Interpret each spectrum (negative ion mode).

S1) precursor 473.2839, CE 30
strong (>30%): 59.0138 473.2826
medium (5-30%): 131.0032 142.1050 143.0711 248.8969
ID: No formula scored well. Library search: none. The spectrum may be mixed. RT 5.9 min.

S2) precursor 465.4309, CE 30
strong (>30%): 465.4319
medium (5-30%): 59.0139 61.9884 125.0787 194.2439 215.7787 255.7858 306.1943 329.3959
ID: Ion formula probably C30H57O3-. This scan alone may not settle the call. The spectrum may be mixed. RT 5.9 min.

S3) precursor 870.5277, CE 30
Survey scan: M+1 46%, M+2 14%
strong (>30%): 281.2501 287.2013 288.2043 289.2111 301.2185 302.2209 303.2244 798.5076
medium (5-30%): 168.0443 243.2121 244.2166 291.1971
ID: Ion formula probably C49H77NO10P-. RT 5.9 min.

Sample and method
Source: Caenorhabditis elegans
Instrument: Thermo Orbitrap ID-X Tribrid
Sample metadata: material: whole worms (day 1 adults); genotype: wild type; method: negative mode lipidomics, C18; time: day 1 adult; medium: NGM plates with OP50, 51 mM NaCl; sample source: C.Elegans tissue
Project: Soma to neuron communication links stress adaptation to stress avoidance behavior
